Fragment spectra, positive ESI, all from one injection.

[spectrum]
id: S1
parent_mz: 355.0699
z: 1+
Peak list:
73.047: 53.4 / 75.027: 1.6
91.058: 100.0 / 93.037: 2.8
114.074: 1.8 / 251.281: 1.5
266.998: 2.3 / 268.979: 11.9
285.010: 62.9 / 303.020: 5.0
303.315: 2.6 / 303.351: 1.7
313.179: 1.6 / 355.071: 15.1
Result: Reads as siloxane background ion. Retention time: 10.4 min.

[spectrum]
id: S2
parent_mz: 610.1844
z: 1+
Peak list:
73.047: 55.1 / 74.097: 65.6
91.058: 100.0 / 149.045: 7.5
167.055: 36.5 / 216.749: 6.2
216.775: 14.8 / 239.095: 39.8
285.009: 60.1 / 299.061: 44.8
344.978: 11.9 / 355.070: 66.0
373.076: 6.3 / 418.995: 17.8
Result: Reads as siloxane background ion. Retention time: 8.7 min.

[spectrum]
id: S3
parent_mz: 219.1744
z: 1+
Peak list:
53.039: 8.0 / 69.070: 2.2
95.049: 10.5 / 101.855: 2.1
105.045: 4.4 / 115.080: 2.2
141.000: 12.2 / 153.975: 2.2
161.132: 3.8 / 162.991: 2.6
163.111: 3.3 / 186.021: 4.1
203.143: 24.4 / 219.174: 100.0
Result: Ion C15H23O+, likely [M+H]+ of C15H22O; structure open. Retention time: 10.0 min.

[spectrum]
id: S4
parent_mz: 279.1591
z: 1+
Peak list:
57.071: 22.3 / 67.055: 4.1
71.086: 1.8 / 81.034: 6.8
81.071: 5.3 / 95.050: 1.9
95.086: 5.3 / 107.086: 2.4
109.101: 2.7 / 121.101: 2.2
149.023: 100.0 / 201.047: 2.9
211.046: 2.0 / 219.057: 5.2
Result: Tentatively Dibutyl phthalate, CCCCOC(=O)c1ccccc1C(=O)OCCCC or a related isomer (C16H22O4, [M+H]+). Retention time: 11.9 min.
Chance of each structure for C16H22O4 [M+H]+: Dibutyl phthalate, CCCCOC(=O)c1ccccc1C(=O)OCCCC (65%) | Diisobutyl phthalate, CC(C)COC(=O)c1ccccc1C(=O)OCC(C)C (8%) | something else (27%)

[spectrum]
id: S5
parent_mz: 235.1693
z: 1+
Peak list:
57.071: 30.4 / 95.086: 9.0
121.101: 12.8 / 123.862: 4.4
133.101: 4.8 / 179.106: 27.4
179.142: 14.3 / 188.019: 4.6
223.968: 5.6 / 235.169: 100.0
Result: Neutral losses: C4H8 to 179.106. Ion C15H23O2+, likely [M+H]+ of C15H22O2; structure open. A better scan would help confirm this. Retention time: 10.9 min.
Chance of each structure for C15H22O2 [M+H]+: 3,5-Ditert-butyl-4-hydroxybenzaldehyde, CC(C)(C)c1cc(C=O)cc(C(C)(C)C)c1O (40%) | something else (60%)

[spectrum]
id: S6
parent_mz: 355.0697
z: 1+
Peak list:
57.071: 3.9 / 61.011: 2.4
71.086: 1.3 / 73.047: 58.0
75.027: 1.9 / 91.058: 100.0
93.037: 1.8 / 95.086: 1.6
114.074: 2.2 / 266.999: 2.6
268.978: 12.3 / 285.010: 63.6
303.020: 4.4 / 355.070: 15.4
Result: Reads as siloxane background ion. Retention time: 12.6 min.

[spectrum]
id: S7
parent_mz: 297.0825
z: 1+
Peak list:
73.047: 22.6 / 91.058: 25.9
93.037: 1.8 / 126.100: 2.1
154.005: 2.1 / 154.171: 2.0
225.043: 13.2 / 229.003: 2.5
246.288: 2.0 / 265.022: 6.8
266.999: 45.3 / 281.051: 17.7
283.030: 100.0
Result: Probably not a sample metabolite as such: iron adduct ion, FeC10H25O4S+. Retention time: 10.3 min.

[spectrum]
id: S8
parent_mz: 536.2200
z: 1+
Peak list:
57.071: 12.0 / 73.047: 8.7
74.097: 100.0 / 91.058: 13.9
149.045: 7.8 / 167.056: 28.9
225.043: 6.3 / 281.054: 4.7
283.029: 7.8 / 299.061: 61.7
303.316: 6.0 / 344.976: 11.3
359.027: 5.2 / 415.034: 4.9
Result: Reads as siloxane background ion. Retention time: 10.1 min.

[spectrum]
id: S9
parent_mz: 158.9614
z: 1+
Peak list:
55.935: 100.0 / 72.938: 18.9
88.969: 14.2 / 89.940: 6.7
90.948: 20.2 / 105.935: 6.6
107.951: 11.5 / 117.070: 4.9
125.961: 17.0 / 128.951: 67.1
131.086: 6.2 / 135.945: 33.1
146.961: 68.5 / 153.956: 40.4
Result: Reads as inorganic or metal-containing ion. Retention time: 10.5 min.

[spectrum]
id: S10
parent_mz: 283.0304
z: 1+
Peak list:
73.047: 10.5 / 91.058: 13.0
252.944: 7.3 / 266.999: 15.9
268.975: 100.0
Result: Reads as inorganic or metal-containing ion. Retention time: 9.7 min.

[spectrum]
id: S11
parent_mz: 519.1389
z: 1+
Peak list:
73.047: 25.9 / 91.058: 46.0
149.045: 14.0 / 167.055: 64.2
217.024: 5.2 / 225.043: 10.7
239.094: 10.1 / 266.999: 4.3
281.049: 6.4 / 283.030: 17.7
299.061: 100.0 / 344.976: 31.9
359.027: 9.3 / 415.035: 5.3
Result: Reads as siloxane background ion. Retention time: 12.5 min.

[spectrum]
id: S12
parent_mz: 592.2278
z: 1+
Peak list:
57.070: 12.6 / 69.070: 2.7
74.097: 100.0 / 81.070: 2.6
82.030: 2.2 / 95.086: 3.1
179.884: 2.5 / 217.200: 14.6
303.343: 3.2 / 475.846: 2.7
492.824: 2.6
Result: Low-mass fragments fit 74.097 C4H12N+, 57.070 C4H9+. Candidate ion formulas, none certain: C43H30NO2+ 0.11. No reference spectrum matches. Retention time: 12.0 min.

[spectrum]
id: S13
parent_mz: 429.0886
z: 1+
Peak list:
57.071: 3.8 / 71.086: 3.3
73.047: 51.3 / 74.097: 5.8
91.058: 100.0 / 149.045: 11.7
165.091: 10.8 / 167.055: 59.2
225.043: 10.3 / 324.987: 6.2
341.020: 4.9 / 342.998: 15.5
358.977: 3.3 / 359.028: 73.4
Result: Reads as siloxane background ion. Retention time: 12.2 min.

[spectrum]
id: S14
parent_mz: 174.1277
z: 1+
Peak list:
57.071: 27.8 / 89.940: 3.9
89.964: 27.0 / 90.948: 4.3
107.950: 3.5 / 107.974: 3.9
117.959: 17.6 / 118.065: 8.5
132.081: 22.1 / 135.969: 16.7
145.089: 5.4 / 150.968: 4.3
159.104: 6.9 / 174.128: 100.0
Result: Neutral losses: C3H6 to 132.081, C4H8 to 118.065. Fragment formulas: 132.081 C9H10N+, 118.065 C8H8N+, 57.071 C4H9+. [M+H]+ of C12H15N; best candidate, uncertain: 2,2,4-Trimethyl-1,2-dihydroquinoline, CC1=CC(C)(C)Nc2ccccc21. Retention time: 8.4 min.

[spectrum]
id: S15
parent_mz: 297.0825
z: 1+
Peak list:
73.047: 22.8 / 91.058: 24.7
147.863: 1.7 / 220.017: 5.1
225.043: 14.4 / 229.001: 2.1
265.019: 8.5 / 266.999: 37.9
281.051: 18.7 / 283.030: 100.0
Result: Probably not a sample metabolite as such: iron adduct ion, FeC10H25O4S+. Retention time: 9.0 min.

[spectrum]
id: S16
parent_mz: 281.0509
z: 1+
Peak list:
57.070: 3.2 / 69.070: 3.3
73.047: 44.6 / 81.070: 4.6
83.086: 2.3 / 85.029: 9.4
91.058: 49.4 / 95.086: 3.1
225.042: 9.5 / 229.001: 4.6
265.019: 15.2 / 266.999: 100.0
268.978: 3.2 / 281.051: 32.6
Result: Reads as siloxane background ion. Retention time: 12.4 min.

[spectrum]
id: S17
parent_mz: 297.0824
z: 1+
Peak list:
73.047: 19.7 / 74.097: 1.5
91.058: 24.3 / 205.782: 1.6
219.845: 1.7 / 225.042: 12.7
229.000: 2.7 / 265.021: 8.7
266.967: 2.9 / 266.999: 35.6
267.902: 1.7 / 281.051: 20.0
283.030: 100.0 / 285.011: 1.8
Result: Probably not a sample metabolite as such: iron adduct ion, FeC10H25O4S+. Retention time: 8.2 min.

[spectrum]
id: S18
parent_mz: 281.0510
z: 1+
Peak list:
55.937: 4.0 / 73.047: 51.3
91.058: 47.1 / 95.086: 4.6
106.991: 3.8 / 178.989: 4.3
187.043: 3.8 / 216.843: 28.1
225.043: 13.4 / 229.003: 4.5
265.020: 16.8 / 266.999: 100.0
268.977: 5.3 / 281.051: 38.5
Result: Reads as siloxane background ion. Retention time: 9.4 min.

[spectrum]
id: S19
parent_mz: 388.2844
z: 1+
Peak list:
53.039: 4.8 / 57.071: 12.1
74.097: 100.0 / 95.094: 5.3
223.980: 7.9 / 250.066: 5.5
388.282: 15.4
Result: Best ion formula, uncertain: C24H38NO3+. Retention time: 11.5 min.
Chance of each structure: CC(C)(C)NC(=O)C1CCC2C3CCC4=C(O)C(=O)CCC4(C)C3CCC12C as [M+H]+ (34%) | CC(C)(C)NC(=O)C1CCC2C3CCC4C(=O)C(=O)CCC4(C)C3CCC12C as [M+H]+ (12%) | CC(C)CCCC(C)CCOc1ccc(-c2cc(CO)ccc2CO)cc1 as [M+NH4]+ (4%) | CC(C)CCCC(C)CCOc1cccc(-c2cc(CO)ccc2CO)c1 as [M+NH4]+ (3%) | something else (47%)

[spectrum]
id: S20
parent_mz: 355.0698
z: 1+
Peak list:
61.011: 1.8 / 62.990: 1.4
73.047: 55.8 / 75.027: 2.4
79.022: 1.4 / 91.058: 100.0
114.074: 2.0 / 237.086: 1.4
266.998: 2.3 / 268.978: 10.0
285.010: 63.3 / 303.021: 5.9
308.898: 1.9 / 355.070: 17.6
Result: Reads as siloxane background ion. Retention time: 11.1 min.

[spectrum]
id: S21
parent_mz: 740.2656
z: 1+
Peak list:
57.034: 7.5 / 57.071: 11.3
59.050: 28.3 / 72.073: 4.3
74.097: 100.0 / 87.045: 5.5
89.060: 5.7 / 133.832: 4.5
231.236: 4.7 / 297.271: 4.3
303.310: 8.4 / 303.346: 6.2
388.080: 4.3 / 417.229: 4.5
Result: Low-mass fragments fit 89.060 C4H9O2+, 74.097 C4H12N+, 59.050 C3H7O+, 57.071 C4H9+, 57.034 C3H5O+. No formula scored well. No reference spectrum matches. Retention time: 9.6 min.

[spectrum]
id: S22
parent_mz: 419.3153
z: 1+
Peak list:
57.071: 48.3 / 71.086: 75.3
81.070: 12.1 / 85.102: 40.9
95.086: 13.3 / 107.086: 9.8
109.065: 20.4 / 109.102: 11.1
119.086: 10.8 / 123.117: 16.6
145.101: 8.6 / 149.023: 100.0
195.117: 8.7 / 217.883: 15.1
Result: Fragment formulas: 149.023 C8H5O3+, 71.086 C5H11+. Ion C26H43O4+, likely [M+H]+ of C26H42O4; structure open. Retention time: 12.5 min.
Chance of each structure for C26H42O4 [M+H]+: Diisononyl phthalate, CC(C)CCCCCCOC(=O)c1ccccc1C(=O)OCCCCCCC(C)C (30%) | Maxacalcitol, C=C1C(=CC=C2CCCC3(C)C2CCC3C(C)OCCC(C)(C)O)CC(O)CC1O (11%) | Dinonyl phthalate, CCCCCCCCCOC(=O)c1ccccc1C(=O)OCCCCCCCCC (7%) | Bis(3,5,5-trimethylhexyl) phthalate, CC(CCOC(=O)c1ccccc1C(=O)OCCC(C)CC(C)(C)C)CC(C)(C)C (6%) | something else (46%)

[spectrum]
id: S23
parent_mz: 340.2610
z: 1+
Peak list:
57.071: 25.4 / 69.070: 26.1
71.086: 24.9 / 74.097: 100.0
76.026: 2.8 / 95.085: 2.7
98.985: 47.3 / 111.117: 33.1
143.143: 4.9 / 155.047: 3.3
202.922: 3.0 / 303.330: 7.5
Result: Low-mass fragments fit 111.117 C8H15+, 74.097 C4H12N+, 71.086 C5H11+, 69.070 C5H9+, 57.071 C4H9+. No formula scored well. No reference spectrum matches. Retention time: 11.5 min.

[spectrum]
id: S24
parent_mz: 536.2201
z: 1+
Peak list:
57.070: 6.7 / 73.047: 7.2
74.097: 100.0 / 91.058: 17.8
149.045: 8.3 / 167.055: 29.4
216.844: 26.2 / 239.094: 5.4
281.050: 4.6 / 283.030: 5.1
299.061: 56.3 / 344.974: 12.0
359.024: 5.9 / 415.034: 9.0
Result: Reads as siloxane background ion. Retention time: 10.5 min.

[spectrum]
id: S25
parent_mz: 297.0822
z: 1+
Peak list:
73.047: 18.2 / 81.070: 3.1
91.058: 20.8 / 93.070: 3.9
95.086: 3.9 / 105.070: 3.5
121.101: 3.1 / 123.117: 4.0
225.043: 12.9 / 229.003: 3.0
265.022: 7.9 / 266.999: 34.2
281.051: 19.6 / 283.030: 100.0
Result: Reads as metal adduct ion. A better scan would help confirm this. Retention time: 12.6 min.

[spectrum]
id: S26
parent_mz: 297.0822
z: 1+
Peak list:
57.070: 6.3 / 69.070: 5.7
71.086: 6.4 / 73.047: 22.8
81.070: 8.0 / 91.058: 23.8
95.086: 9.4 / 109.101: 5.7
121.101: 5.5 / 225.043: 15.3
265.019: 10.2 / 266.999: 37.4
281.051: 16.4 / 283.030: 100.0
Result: Low-mass fragments fit 95.086 C7H11+, 81.070 C6H9+, 71.086 C5H11+, 69.070 C5H9+, 57.070 C4H9+. No formula scored well. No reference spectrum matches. Retention time: 12.0 min.

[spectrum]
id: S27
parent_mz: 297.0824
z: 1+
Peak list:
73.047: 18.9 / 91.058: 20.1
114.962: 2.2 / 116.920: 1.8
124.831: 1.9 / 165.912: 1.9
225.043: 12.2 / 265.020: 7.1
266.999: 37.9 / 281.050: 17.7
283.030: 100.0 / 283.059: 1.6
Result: Probably not a sample metabolite as such: iron adduct ion, FeC10H25O4S+. Retention time: 9.8 min.

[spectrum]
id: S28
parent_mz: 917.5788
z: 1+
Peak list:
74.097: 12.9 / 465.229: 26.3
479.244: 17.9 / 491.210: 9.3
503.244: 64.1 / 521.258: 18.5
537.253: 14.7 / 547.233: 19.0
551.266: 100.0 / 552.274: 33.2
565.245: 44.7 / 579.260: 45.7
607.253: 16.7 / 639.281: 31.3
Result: Best ion formula, uncertain: C56H77N4O7+. Retention time: 12.2 min.
Chance of each structure for C56H76N4O7 [M+H]+: C=Cc1c(C)c2cc3nc(c4c5nc(cc6[nH]c(cc1[nH]2)c(C)c6CC)C(C)=C5C(=O)OC4(OC)C(=O)OC)C(CCC(=O)OCC=C(C)CCCC(C)CCCC(C)CCCC(C)C)C3C (27%) | C=Cc1c2[nH]c(c1C)C=C1N=C(C(=C(O)C(=O)OC)C3=NC(=CC4=NC(=C2)C(C)=C4CC)C(C)=C3C(=O)OC)C(CCC(=O)OCC=C(C)CCCC(C)CCCC(C)CCCC(C)C)C1C (4%) | something else (69%)

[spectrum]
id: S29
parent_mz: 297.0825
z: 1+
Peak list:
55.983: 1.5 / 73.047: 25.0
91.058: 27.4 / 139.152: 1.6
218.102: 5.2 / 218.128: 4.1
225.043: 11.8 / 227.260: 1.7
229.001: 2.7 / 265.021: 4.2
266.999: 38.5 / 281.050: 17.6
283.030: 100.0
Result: Probably not a sample metabolite as such: iron adduct ion, FeC10H25O4S+. Retention time: 9.4 min.

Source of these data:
Instrument: Q Exactive HF
Method: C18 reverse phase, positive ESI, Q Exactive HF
Run type: blank
Project: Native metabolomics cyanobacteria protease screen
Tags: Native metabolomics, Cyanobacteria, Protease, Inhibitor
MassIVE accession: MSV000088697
